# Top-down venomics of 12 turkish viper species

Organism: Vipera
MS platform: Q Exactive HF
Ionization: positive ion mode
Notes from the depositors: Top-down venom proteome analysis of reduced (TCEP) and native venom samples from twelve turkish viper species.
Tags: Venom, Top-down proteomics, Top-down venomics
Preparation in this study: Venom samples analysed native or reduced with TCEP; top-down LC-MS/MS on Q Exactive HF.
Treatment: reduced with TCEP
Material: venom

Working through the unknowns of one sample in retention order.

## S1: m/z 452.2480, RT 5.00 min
70.0658	47	C4H8N+
84.0814	39
86.0970	22
129.1024	42
218.0969	21
218.0990	43
218.1025	12
218.1038	25
218.1051	22
240.0954	16
278.1840	33
303.3290	16
306.1788	15
324.1894	37
335.2054	23
381.2109	999	C16H30N4NaO5+
382.2142	136
452.2480	947	C19H35N5NaO6+ (precursor)
C19H35N5NaO6+; most likely C19H35N5O6 as [M+Na]+. No structure assigned. Another ion of the same compound would help confirm this.

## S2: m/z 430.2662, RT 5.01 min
72.0814	579	C4H10N+
73.0475	68
86.0970	620	C5H12N+
90.0555	85	C3H8NO2+
91.0579	265
129.0661	464	C5H9N2O2+
147.0765	388	C5H11N2O3+
157.1337	76	C8H17N2O+
167.0556	125
185.1286	131	C9H17N2O2+
185.1650	999	C10H21N2O+
213.1598	685	C11H21N2O2+
214.1632	75
216.9705	86
216.9727	61
216.9804	63
218.1137	279	C8H16N3O4+
359.0284	155
C19H36N5O6+; most likely C19H35N5O6 as [M+H]+. No structure assigned.

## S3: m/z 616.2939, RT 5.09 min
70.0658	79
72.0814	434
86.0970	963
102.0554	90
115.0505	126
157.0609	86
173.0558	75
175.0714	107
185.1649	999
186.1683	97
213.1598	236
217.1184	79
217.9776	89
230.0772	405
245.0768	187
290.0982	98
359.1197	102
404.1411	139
By mass alone: 173.0558 C6H9N2O4+, 157.0609 C6H9N2O3+, 115.0505 C4H7N2O2+, 102.0554 C4H8NO2+. Formula: undetermined. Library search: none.

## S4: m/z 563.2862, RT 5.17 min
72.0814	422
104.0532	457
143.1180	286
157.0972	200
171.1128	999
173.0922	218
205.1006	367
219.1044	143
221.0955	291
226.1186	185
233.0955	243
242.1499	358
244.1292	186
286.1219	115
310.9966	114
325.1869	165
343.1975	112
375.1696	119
By mass alone: 173.0922 C7H13N2O3+, 171.1128 C8H15N2O2+, 157.0972 C7H13N2O2+, 143.1180 C7H15N2O+. Formula: undetermined. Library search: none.

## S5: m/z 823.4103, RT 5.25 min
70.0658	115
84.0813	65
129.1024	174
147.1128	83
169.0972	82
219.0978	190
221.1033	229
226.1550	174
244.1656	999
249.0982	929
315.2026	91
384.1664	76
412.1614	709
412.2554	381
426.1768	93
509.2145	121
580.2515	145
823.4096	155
By mass alone: 169.0972 C8H13N2O2+, 147.1128 C6H15N2O2+. Formula: undetermined. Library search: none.

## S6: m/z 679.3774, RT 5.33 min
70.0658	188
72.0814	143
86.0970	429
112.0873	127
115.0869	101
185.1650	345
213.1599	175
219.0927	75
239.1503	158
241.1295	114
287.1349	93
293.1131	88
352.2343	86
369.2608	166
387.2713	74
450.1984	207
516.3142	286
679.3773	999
By mass alone: 115.0869 C5H11N2O+, 112.0873 C5H10N3+. Formula: undetermined. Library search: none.

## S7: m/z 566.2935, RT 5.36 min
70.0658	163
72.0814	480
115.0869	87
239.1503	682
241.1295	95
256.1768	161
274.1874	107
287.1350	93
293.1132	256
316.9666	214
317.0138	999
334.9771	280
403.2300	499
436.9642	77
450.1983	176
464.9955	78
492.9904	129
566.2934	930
By mass alone: 115.0869 C5H11N2O+. Formula: undetermined. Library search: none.

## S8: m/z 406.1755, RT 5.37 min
76.0222	999	C2H6NS+
84.0813	100	C5H10N+
86.0970	996	C5H12N+
131.0275	548	C4H7N2OS+
132.1020	348	C6H14NO2+
143.1180	316	C7H15N2O+
173.0380	216
189.1234	394	C8H17N2O3+
201.0329	559
202.0645	223
218.0594	504
240.1343	432	C11H18N3O3+
258.0543	126	C9H12N3O4S+
268.1292	583	C12H18N3O4+
275.0808	143	C9H15N4O4S+
325.1328	195	C14H21N4O3S+
343.1434	323	C14H23N4O4S+
371.1383	104	C15H23N4O5S+
C15H28N5O6S+; most likely C15H27N5O6S as [M+H]+. No structure assigned.

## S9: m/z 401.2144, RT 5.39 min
70.0658	954	C4H8N+
74.0971	320	C4H12N+
113.0713	168	C5H9N2O+
115.0869	71	C5H11N2O+
140.0819	69	C6H10N3O+
175.1191	207	C6H15N4O2+
185.1034	179	C7H13N4O2+
194.1289	107	C10H16N3O+
195.1130	170	C10H15N2O2+
237.1347	155	C11H17N4O2+
254.1612	624	C11H20N5O2+
272.1717	947	C11H22N5O3+
273.1749	76
287.1350	258	C11H19N4O5+
303.3293	61
304.1616	75	C11H22N5O5+
384.1878	129	C16H26N5O6+
401.2143	999	C16H29N6O6+ (precursor)
C16H29N6O6+; most likely C16H28N6O6 as [M+H]+. No structure assigned.
Possible structures for C16H28N6O6 [M+H]+ (probability): Glu-Pro-Arg, NC(N)=NCCCC(NC(=O)C1CCCN1C(=O)C(N)CCC(=O)O)C(=O)O (0.14); Pro-Arg-Glu, NC(N)=NCCCC(NC(=O)C1CCCN1)C(=O)NC(CCC(=O)O)C(=O)O (0.05); none of these (0.81)

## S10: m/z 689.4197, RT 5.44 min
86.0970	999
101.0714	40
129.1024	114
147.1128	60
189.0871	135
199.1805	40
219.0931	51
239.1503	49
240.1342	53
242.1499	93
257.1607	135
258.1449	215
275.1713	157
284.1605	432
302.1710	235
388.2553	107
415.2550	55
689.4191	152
By mass alone: 147.1128 C6H15N2O2+, 86.0970 C5H12N+. Formula: undetermined. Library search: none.

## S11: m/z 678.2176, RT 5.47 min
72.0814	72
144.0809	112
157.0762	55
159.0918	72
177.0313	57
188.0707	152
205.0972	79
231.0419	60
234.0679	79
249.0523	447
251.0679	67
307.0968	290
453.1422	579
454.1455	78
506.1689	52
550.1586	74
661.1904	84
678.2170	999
By mass alone: 159.0918 C10H11N2+, 157.0762 C10H9N2+, 144.0809 C10H10N+. Formula: undetermined. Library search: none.

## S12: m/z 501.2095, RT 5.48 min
86.0970	46	C5H12N+
101.0714	32
110.0716	116	C5H8N3+
120.0810	150	C8H10N+
129.1024	30
166.0612	47	C7H8N3O2+
176.0820	73	C9H10N3O+
199.1806	23
204.0769	36
221.1034	642	C10H13N4O2+
222.1067	45
249.0982	999	C11H13N4O3+
250.1016	83
253.1183	33
257.1608	25
258.1449	36
396.1667	55	C20H22N5O4+
501.2091	22	C23H29N6O7+ (precursor)
C23H29N6O7+; most likely C23H28N6O7 as [M+H]+. No structure assigned. Class: Polypeptides.

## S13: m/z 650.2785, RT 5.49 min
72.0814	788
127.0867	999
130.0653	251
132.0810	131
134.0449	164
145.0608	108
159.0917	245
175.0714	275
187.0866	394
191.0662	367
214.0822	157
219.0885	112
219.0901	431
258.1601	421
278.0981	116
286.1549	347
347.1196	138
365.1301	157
By mass alone: 159.0917 C10H11N2+, 145.0608 C5H9N2O3+, 132.0810 C9H10N+, 130.0653 C9H8N+, 127.0867 C6H11N2O+. Formula: undetermined. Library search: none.

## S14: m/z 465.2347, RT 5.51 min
70.0658	24
72.0814	367	C4H10N+
120.0810	999	C8H10N+
121.0844	54
130.0500	22
132.0769	32
143.1180	33
148.0605	426	C5H10NO4+
171.1129	52	C8H15N2O2+
173.0922	25
201.0871	50	C8H13N2O4+
217.2320	30
219.0976	401	C8H15N2O5+
219.1492	959	C13H19N2O+
220.1526	104
247.1441	302	C14H19N2O2+
248.1474	30
395.2264	212
[M+H]+ of C22H32N4O7; a weak lead is CC(NC(=O)C(NC(=O)C(N)Cc1ccccc1)C(C)C)C(=O)NC(CCC(=O)O)C(=O)O or something close to it. Class: Polypeptides.
Possible structures for C22H32N4O7 [M+H]+ (probability): CC(NC(=O)C(NC(=O)C(N)Cc1ccccc1)C(C)C)C(=O)NC(CCC(=O)O)C(=O)O (0.51); none of these (0.49)

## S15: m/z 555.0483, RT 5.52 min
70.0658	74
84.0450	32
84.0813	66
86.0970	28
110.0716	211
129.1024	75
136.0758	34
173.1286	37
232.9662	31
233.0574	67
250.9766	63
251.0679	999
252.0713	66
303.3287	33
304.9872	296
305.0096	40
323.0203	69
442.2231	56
By mass alone: 110.0716 C5H8N3+. Formula: undetermined. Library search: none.

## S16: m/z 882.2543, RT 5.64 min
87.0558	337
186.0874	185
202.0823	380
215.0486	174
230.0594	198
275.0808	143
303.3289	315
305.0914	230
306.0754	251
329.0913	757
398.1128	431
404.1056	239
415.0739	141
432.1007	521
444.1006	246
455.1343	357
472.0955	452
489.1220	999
By mass alone: 87.0558 C3H7N2O+. Formula: undetermined. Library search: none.

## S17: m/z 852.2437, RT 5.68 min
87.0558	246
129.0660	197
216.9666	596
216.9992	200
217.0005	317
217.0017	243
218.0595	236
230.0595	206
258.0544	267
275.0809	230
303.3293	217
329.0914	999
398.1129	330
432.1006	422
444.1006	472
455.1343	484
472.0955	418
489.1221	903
By mass alone: 129.0660 C5H9N2O2+. Formula: undetermined. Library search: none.

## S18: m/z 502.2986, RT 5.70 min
70.0658	26
84.0814	254	C5H10N+
86.0970	158	C5H12N+
129.1024	999
130.1058	38
157.1336	60	C8H17N2O+
167.0555	29
185.1286	24
190.0824	36
200.1395	185	C9H18N3O2+
226.1187	40	C10H16N3O3+
299.0618	39
301.1506	48	C12H21N4O5+
303.3295	24
318.1772	95	C12H24N5O5+
326.9691	45
389.2143	34
427.2666	28
Tentative composition C21H40N7O7+.

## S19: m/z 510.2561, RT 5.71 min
70.0658	399	C4H8N+
74.0607	257	C3H8NO+
84.0814	129	C5H10N+
86.0970	999	C5H12N+
110.0717	117	C5H8N3+
129.1025	236
136.0758	103	C8H10NO+
156.0769	125	C6H10N3O2+
182.0813	348	C9H12NO3+
183.1129	175	C9H15N2O2+
211.1078	181	C10H15N2O3+
216.0980	190	C8H14N3O4+
218.7456	105
218.7469	119
228.1344	308	C10H18N3O3+
265.1183	160	C13H17N2O4+
283.1288	247	C13H19N2O5+
379.1612	121	C17H23N4O6+
Tentative composition C23H36N5O8+. Another ion of the same compound would help confirm this.

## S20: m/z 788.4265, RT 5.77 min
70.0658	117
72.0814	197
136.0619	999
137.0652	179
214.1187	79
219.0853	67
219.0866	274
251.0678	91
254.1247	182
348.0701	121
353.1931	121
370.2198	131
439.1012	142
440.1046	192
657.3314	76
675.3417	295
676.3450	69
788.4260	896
By mass alone: 136.0619 C5H6N5+. Formula: undetermined. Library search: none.

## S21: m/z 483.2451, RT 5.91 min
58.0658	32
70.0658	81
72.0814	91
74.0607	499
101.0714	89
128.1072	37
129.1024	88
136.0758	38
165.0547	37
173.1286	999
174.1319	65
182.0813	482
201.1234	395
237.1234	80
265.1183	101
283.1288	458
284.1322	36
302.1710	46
By mass alone: 173.1286 C8H17N2O2+, 101.0714 C4H9N2O+. Formula: undetermined. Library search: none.

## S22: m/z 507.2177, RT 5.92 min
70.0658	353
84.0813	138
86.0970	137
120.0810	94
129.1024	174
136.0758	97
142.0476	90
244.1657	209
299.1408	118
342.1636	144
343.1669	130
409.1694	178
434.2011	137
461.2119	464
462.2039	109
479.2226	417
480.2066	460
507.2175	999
Precursor loses HCN to 480.2066, CO to 479.2226, CH2O2 to 461.2119. By mass alone: 136.0758 C8H10NO+, 120.0810 C8H10N+. Formula: undetermined. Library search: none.

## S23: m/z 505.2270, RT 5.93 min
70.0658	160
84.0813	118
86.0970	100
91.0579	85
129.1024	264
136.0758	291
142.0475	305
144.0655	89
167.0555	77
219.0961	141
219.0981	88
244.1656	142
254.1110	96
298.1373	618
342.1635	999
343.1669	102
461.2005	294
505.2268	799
By mass alone: 144.0655 C6H10NO3+, 136.0758 C8H10NO+, 86.0970 C5H12N+, 84.0813 C5H10N+. Formula: undetermined. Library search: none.

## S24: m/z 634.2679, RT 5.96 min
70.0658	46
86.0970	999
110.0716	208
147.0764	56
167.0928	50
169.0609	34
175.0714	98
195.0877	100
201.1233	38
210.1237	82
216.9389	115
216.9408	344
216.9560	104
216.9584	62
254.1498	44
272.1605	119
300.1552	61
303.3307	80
By mass alone: 147.0764 C5H11N2O3+, 110.0716 C5H8N3+, 86.0970 C5H12N+. Formula: undetermined. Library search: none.

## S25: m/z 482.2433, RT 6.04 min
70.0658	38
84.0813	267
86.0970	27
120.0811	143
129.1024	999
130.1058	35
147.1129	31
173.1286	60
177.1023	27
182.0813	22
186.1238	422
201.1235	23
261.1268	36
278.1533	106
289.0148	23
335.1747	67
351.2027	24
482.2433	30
Formula candidates: C30H32N3O3+ (70% of fragment height); C22H36N5O5S+ (76% of fragment height). If right, neutral C30H31N3O3, [M+H]+. Assuming C30H32N3O3+: fragments: 335.1747 C21H23N2O2+, 278.1533 C19H20NO+, 186.1238 C8H16N3O2+, 173.1286 C8H17N2O2+, 120.0811 C8H10N+, 84.0813 C5H10N+. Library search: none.
